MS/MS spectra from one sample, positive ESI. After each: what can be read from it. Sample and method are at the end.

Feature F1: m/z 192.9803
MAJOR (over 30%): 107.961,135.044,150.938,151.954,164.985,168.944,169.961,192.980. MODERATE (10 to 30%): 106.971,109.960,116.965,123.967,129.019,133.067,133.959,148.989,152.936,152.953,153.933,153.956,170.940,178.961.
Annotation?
Likely inorganic or metal-containing ion. Estimated probability 0.80. Retention 7.9 min.

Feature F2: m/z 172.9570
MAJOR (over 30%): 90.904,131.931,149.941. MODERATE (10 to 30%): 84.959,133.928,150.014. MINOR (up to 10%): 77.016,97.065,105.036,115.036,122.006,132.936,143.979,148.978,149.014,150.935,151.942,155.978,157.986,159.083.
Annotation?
Likely inorganic or metal-containing ion. Estimated probability 0.80. Retention 7.9 min.

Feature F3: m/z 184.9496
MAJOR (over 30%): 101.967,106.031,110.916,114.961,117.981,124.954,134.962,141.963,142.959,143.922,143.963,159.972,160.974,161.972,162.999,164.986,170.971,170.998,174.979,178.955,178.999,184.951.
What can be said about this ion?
Likely inorganic or metal-containing ion. Estimated probability 0.65. Retention 7.9 min.

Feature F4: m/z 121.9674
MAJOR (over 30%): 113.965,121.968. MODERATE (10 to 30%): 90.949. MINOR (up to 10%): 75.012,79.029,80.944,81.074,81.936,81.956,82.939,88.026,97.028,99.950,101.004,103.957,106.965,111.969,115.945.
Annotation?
Likely inorganic or metal-containing ion. Estimated probability 0.80. Retention 7.9 min.

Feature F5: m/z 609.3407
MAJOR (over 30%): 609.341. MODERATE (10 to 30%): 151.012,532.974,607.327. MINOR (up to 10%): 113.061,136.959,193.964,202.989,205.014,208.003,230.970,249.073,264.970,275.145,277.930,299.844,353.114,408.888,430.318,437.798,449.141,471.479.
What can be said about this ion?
The ion is C34H50NaO8+. This ion alone may not settle the call. Retention 7.9 min.

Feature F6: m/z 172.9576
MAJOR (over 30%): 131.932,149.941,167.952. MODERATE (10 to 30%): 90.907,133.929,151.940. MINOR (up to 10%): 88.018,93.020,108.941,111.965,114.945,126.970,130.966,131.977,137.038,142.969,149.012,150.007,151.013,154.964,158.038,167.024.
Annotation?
Likely inorganic or metal-containing ion. Estimated probability 0.65. Retention 7.9 min.

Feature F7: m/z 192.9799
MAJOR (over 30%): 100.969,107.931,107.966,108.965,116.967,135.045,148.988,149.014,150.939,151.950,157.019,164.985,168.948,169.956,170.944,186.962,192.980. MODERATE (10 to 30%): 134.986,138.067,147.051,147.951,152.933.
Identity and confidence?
Likely inorganic or metal-containing ion. Estimated probability 0.65. Retention 7.9 min.

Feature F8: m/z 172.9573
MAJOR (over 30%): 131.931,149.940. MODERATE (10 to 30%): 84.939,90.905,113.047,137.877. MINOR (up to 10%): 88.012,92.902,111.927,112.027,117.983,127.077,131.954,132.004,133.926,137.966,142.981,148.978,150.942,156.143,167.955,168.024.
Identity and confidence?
Likely inorganic or metal-containing ion. Estimated probability 0.80. Retention 7.9 min.

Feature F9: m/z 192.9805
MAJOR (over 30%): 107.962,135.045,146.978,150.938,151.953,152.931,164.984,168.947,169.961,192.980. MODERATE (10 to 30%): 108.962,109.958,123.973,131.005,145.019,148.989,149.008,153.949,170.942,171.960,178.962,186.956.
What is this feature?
Likely inorganic or metal-containing ion. Estimated probability 0.65. Retention 7.9 min.

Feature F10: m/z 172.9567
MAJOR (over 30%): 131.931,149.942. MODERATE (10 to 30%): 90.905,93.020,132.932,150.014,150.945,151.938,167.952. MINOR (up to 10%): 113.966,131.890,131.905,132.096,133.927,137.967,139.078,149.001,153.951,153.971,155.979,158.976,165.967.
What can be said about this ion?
Likely inorganic or metal-containing ion. Estimated probability 0.80. Retention 8.0 min.

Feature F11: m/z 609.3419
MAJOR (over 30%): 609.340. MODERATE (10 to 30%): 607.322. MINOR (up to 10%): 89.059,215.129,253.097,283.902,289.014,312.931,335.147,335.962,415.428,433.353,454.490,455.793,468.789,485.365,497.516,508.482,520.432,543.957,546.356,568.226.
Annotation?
Best ion formula, uncertain: C34H50NaO8+. This ion alone may not settle the call. Retention 8.0 min.

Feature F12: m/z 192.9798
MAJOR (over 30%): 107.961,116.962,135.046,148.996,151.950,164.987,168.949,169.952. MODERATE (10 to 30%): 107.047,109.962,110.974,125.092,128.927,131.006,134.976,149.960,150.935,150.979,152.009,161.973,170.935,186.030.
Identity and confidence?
Likely inorganic or metal-containing ion. Estimated probability 0.65. Retention 8.0 min.

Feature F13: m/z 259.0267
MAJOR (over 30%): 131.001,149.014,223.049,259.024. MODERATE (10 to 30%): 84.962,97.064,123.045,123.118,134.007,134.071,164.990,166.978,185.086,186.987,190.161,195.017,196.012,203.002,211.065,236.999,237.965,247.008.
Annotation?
Unknown. Retention 8.0 min.

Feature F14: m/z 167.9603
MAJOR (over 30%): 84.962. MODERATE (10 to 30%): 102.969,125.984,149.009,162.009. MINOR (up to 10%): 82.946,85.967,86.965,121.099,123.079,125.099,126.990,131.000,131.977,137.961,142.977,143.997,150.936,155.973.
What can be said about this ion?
Likely inorganic or metal-containing ion. Estimated probability 0.65. Retention 8.0 min.

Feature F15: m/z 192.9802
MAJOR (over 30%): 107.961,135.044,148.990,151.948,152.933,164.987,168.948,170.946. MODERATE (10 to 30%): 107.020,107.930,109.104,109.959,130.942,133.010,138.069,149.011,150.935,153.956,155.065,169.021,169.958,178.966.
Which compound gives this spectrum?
Likely inorganic or metal-containing ion. Estimated probability 0.65. Retention 8.0 min.

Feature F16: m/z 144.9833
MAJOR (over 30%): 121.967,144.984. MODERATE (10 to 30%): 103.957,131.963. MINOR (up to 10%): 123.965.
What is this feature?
Best ion formula, uncertain: C5H2N2NaS+. The call may need more than this one scan. Much of the strong signal is not assigned to this ion. Retention 8.0 min.

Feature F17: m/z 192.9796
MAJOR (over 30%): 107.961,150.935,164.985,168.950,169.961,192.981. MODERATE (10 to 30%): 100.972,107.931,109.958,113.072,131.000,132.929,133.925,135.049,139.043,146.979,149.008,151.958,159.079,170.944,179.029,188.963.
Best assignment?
Likely inorganic or metal-containing ion. Estimated probability 0.65. Retention 8.0 min.

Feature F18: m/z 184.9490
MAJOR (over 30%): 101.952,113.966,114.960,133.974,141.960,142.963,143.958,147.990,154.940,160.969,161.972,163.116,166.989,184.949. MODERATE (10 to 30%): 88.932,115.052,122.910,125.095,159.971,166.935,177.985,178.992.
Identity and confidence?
Likely inorganic or metal-containing ion. Estimated probability 0.65. Retention 8.0 min.

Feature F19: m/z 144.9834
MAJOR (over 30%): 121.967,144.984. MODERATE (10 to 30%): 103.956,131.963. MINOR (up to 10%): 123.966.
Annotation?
Best ion formula, uncertain: C5H2N2NaS+. The call may need more than this one scan. Much of the strong signal is not assigned to this ion. Retention 8.0 min.

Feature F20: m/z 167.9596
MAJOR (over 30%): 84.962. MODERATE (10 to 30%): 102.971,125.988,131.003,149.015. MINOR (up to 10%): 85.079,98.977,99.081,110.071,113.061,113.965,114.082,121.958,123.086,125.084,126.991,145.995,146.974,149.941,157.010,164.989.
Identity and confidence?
No confident match or formula. Retention 8.0 min.

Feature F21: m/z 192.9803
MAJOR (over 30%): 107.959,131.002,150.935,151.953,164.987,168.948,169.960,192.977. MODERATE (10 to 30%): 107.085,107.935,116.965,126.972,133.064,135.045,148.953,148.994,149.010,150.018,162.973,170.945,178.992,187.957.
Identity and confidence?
Likely inorganic or metal-containing ion. Estimated probability 0.65. Retention 8.0 min.

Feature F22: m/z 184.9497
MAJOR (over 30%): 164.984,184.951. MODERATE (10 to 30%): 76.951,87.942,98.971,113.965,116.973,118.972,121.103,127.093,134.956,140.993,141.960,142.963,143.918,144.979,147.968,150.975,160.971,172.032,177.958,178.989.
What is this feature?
Likely inorganic or metal-containing ion. Estimated probability 0.65. Retention 8.0 min.

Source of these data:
Acquired on: maXis 4G
Run type: blank
Data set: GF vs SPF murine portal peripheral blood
Keywords: blood, mouse, bile acids, portal, peripheral, SPF
